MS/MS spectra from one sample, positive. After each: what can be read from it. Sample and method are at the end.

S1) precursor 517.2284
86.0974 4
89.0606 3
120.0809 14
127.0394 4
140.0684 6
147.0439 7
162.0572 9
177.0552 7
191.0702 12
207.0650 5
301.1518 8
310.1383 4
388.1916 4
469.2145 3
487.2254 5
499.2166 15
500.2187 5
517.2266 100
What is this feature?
Precursor loses H2O to 499.2166. Fragments with one fitting formula: 127.0394 C6H7O3+, 120.0809 C8H10N+, 89.0606 C4H9O2+, 86.0974 C5H12N+. No formula scored well. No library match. Observed at 175 s.

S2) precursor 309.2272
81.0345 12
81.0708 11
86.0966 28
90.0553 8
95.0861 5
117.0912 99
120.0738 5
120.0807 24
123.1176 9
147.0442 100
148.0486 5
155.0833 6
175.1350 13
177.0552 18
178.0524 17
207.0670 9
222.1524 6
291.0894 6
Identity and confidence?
Fragments with one fitting formula: 123.1176 C9H15+, 120.0807 C8H10N+, 117.0912 C6H13O2+, 95.0861 C7H11+, 90.0553 C3H8NO2+, 86.0966 C5H12N+, 81.0708 C6H9+, 81.0345 C5H5O+. No formula scored well. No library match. Observed at 170 s.

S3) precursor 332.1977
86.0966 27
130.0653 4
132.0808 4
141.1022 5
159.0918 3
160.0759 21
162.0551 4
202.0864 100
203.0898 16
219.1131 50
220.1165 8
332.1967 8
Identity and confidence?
Tentatively COC(=O)C(Cc1c[nH]c2ccccc12)NC(=O)C(N)CC(C)C or a related isomer (C18H25N3O3, [M+H]+). Class: Carboxylic acids and derivatives. Estimated probability 0.60. Observed at 179 s.
Peak assignments: 332.1967 = precursor; 219.1131 = C12H15N2O2+; 202.0864 = C12H12NO2+; 160.0759 = C10H10NO+; 141.1022 = C7H13N2O+; 130.0653 = C9H8N+; 86.0966 = C5H12N+
Chance of each structure for C18H25N3O3 [M+H]+: 0.60 COC(=O)C(Cc1c[nH]c2ccccc12)NC(=O)C(N)CC(C)C; 0.18 CCC(C)C(N)C(=O)NC(Cc1c[nH]c2ccccc12)C(=O)OC; 0.22 none of these

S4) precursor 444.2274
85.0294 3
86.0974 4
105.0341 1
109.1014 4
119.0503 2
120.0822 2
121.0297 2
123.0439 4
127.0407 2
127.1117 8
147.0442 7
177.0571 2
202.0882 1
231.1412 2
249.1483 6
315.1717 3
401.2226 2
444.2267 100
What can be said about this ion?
Ion C25H31N3NaO3+, likely [M+Na]+ of C25H31N3O3; structure open. This ion alone may not settle the call. Estimated probability 0.87. Observed at 177 s.
Peak assignments: 444.2267 = precursor; 249.1483 = C15H21O3+; 177.0571 = C13H7N+•; 147.0442 = C9H7O2+; 127.1117 = C8H15O+; 123.0439 = C7H7O2+; 109.1014 = C8H13+; 105.0341 = C7H5O+; 86.0974 = C5H12N+; 85.0294 = C4H5O2+

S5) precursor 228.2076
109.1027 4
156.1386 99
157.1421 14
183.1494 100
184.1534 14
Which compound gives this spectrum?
Tentative composition C12H26N3O+. A better scan would help confirm this. Estimated probability 0.84. Observed at 173 s.
Peak assignments: 183.1494 = C10H19N2O+; 156.1386 = C9H18NO+

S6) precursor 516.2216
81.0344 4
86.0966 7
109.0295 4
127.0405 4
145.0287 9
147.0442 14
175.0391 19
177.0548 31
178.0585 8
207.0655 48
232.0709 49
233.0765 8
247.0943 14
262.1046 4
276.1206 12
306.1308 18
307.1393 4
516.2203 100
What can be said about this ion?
Tentatively COc1cc(C(NCCO)C(CO)Oc2c(OC)cc(C=CCO)cc2OC)cc(OC)c1OC or a related isomer (C25H35NO9, [M+Na]+). A better scan would help confirm this. Estimated probability 0.51. Observed at 169 s.
Peak assignments: 516.2203 = precursor; 307.1393 = C13H23O8+; 306.1308 = C14H21NNaO5+; 276.1206 = C13H19NNaO4+; 262.1046 = C12H17NNaO4+; 247.0943 = C12H16NaO4+; 232.0709 = C11H13NaO4+•; 207.0655 = C11H11O4+; 177.0548 = C10H9O3+; 175.0391 = C10H7O3+; 147.0442 = C9H7O2+; 145.0287 = C9H5O2+; 86.0966 = C5H12N+; 81.0344 = C5H5O+
Chance of each structure for C25H35NO9 [M+Na]+: 0.35 COc1cc(C(NCCO)C(CO)Oc2c(OC)cc(C=CCO)cc2OC)cc(OC)c1OC; 0.04 COc1cc(C(C(CO)Oc2c(OC)cc(C=CCO)cc2OC)N(C)CCO)cc(OC)c1O (in silico); 0.61 none of these

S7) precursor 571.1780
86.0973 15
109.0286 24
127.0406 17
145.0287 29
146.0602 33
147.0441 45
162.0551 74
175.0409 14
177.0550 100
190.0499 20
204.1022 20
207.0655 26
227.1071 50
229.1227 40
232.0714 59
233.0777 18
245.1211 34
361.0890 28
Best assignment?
Fragments with one fitting formula: 109.0286 C6H5O2+, 86.0973 C5H12N+. No formula scored well. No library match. Observed at 173 s.

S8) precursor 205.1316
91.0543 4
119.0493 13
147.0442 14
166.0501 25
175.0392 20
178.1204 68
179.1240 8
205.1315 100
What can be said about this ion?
Tentative composition C10H18N2NaO+. Observed at 173 s.

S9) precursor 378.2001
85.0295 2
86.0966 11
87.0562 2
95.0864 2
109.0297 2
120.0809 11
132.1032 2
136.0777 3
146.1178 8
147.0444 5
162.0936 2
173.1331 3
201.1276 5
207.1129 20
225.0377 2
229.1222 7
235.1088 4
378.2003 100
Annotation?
Fragments with one fitting formula: 173.1331 C13H17+, 146.1178 C7H16NO2+, 120.0809 C8H10N+, 95.0864 C7H11+, 87.0562 C3H7N2O+, 86.0966 C5H12N+. No formula scored well. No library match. Observed at 177 s.

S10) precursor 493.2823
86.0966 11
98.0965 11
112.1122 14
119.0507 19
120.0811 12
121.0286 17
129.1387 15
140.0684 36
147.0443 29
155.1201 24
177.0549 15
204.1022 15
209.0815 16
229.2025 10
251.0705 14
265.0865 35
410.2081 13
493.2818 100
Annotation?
Fragments with one fitting formula: 129.1387 C7H17N2+, 120.0811 C8H10N+, 112.1122 C7H14N+, 98.0965 C6H12N+, 86.0966 C5H12N+. No formula scored well. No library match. Observed at 176 s.

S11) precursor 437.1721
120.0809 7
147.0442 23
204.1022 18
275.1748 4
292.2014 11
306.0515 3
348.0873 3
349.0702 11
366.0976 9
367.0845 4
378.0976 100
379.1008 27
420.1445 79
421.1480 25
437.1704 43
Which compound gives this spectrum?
Precursor loses NH3 to 420.1445, C3H9N to 378.0976. Candidate ion formulas, none certain: C24H25N2O6+ (score 0.60, explains 70%); C19H30N2NaO6S+ (score 0.23, explains 72%); C22H27ClN4NaO2+ (score 0.13, explains 72%). If C24H25N2O6+: peaks explained: 420.1445 C24H22NO6+, 378.0976 C21H16NO6+, 366.0976 C20H16NO6+, 349.0702 C20H13O6+, 204.1022 C12H14NO2+, 147.0442 C9H7O2+, 120.0809 C8H10N+. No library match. Observed at 174 s.

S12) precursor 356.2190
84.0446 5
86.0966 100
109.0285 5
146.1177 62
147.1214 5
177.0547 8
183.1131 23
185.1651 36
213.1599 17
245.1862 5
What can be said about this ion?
Tentative composition C17H30N3O5+. Estimated probability 0.61. Observed at 177 s.
Peak assignments: 245.1862 = C12H25N2O3+; 213.1599 = C11H21N2O2+; 185.1651 = C10H21N2O+; 183.1131 = C9H15N2O2+; 177.0547 = C10H9O3+; 146.1177 = C7H16NO2+; 109.0285 = C6H5O2+; 86.0966 = C5H12N+; 84.0446 = C4H6NO+
Chance of each structure for C17H29N3O5 [M+H]+: 0.06 CCC(C)C(NC(=O)C(NC(=O)C1CCC(=O)N1)C(C)C)C(=O)OC (in silico); 0.04 COC(=O)C(CC(C)C)NC(=O)C(NC(=O)C1CCC(=O)N1)C(C)C (in silico); 0.90 none of these

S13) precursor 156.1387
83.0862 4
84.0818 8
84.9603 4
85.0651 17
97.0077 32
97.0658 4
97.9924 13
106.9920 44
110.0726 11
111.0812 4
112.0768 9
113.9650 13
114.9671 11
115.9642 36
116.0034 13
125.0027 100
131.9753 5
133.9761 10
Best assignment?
Composition C9H18NO+; not identified further. Possibly formed in the source. Some main peaks are unassigned, so the spectrum may be mixed. Observed at 173 s.

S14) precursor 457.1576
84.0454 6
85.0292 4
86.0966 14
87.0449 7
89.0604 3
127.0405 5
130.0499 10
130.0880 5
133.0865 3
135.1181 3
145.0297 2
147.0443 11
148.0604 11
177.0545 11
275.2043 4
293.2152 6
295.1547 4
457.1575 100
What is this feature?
Ion C21H26N2NaO8+, likely [M+Na]+ of C21H26N2O8; structure open. Class: Benzene and substituted derivatives. This ion alone may not settle the call. Estimated probability 0.75. Observed at 172 s.
Peak assignments: 457.1575 = precursor; 295.1547 = C16H23O5+; 177.0545 = C10H9O3+; 148.0604 = C5H10NO4+; 147.0443 = C9H7O2+; 133.0865 = C6H13O3+; 130.0499 = C5H8NO3+; 89.0604 = C4H9O2+; 87.0449 = C4H7O2+; 86.0966 = C5H12N+; 85.0292 = C4H5O2+; 84.0454 = C4H6NO+

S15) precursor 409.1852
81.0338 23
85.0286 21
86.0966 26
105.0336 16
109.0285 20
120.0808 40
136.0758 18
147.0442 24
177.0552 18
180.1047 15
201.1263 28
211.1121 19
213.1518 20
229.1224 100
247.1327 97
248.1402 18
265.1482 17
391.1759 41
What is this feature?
Precursor loses H2O to 391.1759, C6H10O5 to 247.1327, C6H12O6 to 229.1224. Fragments with one fitting formula: 136.0758 C8H10NO+, 120.0808 C8H10N+, 109.0285 C6H5O2+, 86.0966 C5H12N+, 85.0286 C4H5O2+, 81.0338 C5H5O+. No formula scored well. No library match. Observed at 173 s.

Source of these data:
Organism or sample type: Zea mays
Acquired on: Q-Exactive
Preparation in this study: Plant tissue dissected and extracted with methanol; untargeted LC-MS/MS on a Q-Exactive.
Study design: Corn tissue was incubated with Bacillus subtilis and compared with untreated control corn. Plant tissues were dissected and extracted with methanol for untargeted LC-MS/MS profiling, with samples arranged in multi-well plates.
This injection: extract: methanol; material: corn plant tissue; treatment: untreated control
Title: Corn-Bacillus Interaction V
